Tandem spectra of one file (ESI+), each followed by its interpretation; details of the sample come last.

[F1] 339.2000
    89.0598 : 43 [C4H9O2+]
    99.0805 : 37 [C6H11O+]
    117.0548 : 100 [C5H9O3+]
    145.1011 : 21 [C11H13+]
    173.0966 : 21 [C12H13O+]
    187.1119 : 23
    215.1071 : 25
    229.1223 : 28
    233.1172 : 24
    275.1283 : 34
    303.1226 : 24
    303.1594 : 28
    321.1340 : 31
    321.1716 : 26
Annotation: Likely formula C15H30O8 ([M+H]+, ion C15H31O8+). This scan alone may not settle the call. Estimated probability 0.75. Observed at 5.1 min.

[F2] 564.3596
    87.0443 : 100 [C4H7O2+]
    89.0599 : 34 [C4H9O2+]
    95.0492 : 6 [C6H7O+]
    97.0650 : 4 [C6H9O+]
    113.0598 : 27 [C6H9O2+]
    117.0913 : 4
    131.0706 : 14 [C6H11O3+]
    133.0862 : 24 [C6H13O3+]
    157.0868 : 4 [C8H13O3+]
    175.0970 : 5 [C8H15O4+]
    177.1127 : 8 [C8H17O4+]
    201.1125 : 3
    219.1222 : 4
    447.3459 : 4
Annotation: Likely dodecaethylene glycol, OCCOCCOCCOCCOCCOCCOCCOCCOCCOCCOCCOCCO (C24H50O13, [M+NH4]+). Estimated probability 0.86. Observed at 5.1 min.
Structure candidates for C24H50O13 [M+NH4]+, most likely first: dodecaethylene glycol, OCCOCCOCCOCCOCCOCCOCCOCCOCCOCCOCCOCCO (86%); other (14%)

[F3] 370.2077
    87.0442 : 27 [C4H7O2+]
    89.0598 : 4 [C4H9O2+]
    99.0442 : 100 [C5H7O2+]
    117.0547 : 71 [C5H9O3+]
    127.0755 : 3
    131.0704 : 13 [C6H11O3+]
    133.0860 : 4 [C6H13O3+]
    157.0862 : 3
    161.0811 : 5 [C7H13O4+]
    289.1430 : 3
    317.1381 : 3
    335.1492 : 4
    339.1662 : 2
    353.1606 : 3
Annotation: [M+NH4]+ of C15H28O9; a weak lead is COC(=O)CCOCCOCCOCCOCCOCCC(=O)O or something close to it. Likely class: Carboxylic acids and derivatives. Estimated probability 0.50. Observed at 5.2 min.
Structure candidates for C15H28O9 [M+NH4]+, most likely first: COC(=O)CCOCCOCCOCCOCCOCCC(=O)O (36%); COC(=O)CCOCCOCCOCCOCCOCC(=O)OC (16%); other (48%)

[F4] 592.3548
    87.0442 : 9 [C4H7O2+]
    89.0599 : 55 [C4H9O2+]
    117.0547 : 100 [C5H9O3+]
    131.0706 : 3
    133.0861 : 37 [C6H13O3+]
    161.0812 : 11 [C7H13O4+]
    177.1124 : 12 [C8H17O4+]
    447.3476 : 2
    575.3307 : 2
Annotation: Likely COC(=O)COCCOCCOCCOCCOCCOCCOCCOCCOCCOCCOCCO (C25H50O14, [M+NH4]+). Estimated probability 0.74. Observed at 5.1 min.
Structure candidates for C25H50O14 [M+NH4]+, most likely first: COC(=O)COCCOCCOCCOCCOCCOCCOCCOCCOCCOCCOCCO (74%); other (26%)

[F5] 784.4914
    87.0443 : 18 [C4H7O2+]
    89.0599 : 100 [C4H9O2+]
    117.0913 : 2
    131.0702 : 5 [C6H11O3+]
    133.0861 : 57 [C6H13O3+]
    177.1124 : 17 [C8H17O4+]
    447.3461 : 2
Annotation: Likely HO-PEG17-OH, OCCOCCOCCOCCOCCOCCOCCOCCOCCOCCOCCOCCOCCOCCOCCOCCOCCO (C34H70O18, [M+NH4]+). Likely class: Organooxygen compounds. Estimated probability 0.87. Observed at 5.1 min.
Structure candidates for C34H70O18 [M+NH4]+, most likely first: HO-PEG17-OH, OCCOCCOCCOCCOCCOCCOCCOCCOCCOCCOCCOCCOCCOCCOCCOCCOCCO (87%); other (13%)

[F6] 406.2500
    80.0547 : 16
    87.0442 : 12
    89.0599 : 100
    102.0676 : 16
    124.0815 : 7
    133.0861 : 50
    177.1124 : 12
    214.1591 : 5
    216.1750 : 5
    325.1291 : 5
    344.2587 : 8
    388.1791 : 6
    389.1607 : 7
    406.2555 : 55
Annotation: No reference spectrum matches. No confident formula. Fragments with one fitting formula: 133.0861 C6H13O3+, 89.0599 C4H9O2+, 87.0442 C4H7O2+. Observed at 5.2 min.

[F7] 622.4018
    86.0966 : 2
    87.0442 : 18 [C4H7O2+]
    89.0599 : 100 [C4H9O2+]
    101.0598 : 3
    103.0755 : 100 [C5H11O2+]
    105.0701 : 3
    111.0439 : 3
    133.0860 : 72 [C6H13O3+]
    147.1017 : 35 [C7H15O3+]
    173.0961 : 2
    177.1131 : 18 [C8H17O4+]
    221.1389 : 3
    447.3455 : 3
    605.3780 : 3
Annotation: Tentatively COCCOCCOCCOCCOCCOCCOCCOCCOCCOCCOCCOCCOCCO (C27H56O14, [M+NH4]+). Likely class: Organooxygen compounds. Estimated probability 0.63. Observed at 5.1 min.
Structure candidates for C27H56O14 [M+NH4]+, most likely first: COCCOCCOCCOCCOCCOCCOCCOCCOCCOCCOCCOCCOCCO (63%); other (37%)

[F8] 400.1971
    89.0599 : 93 [C4H9O2+]
    103.0755 : 50 [C5H11O2+]
    117.0547 : 100 [C5H9O3+]
    127.0755 : 29 [C7H11O2+]
    133.0861 : 59 [C6H13O3+]
    147.1017 : 33 [C7H15O3+]
    301.1436 : 26 [C18H21O4+ (loss of CH9NO4)]
    319.1540 : 40 [C18H23O5+ (loss of CH7NO3)]
    337.1650 : 20 [C18H25O6+ (loss of CH5NO2)]
    347.1494 : 40 [C19H23O6+ (loss of 2 H2O + NH3)]
    365.1217 : 22
    365.1600 : 58 [C19H25O7+ (loss of H2O + NH3)]
    383.1756 : 24
    383.2667 : 25
Annotation: Likely formula C19H26O8 ([M+NH4]+, ion C19H30NO8+). This scan alone may not settle the call. Estimated probability 0.91. Observed at 5.2 min.

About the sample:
Source given for the study: environmental samples
Mass spectrometer: Q Exactive
Setting: coral reef, Moorea
Material: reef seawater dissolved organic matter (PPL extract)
Extract: solid-phase extraction (PPL)
Title: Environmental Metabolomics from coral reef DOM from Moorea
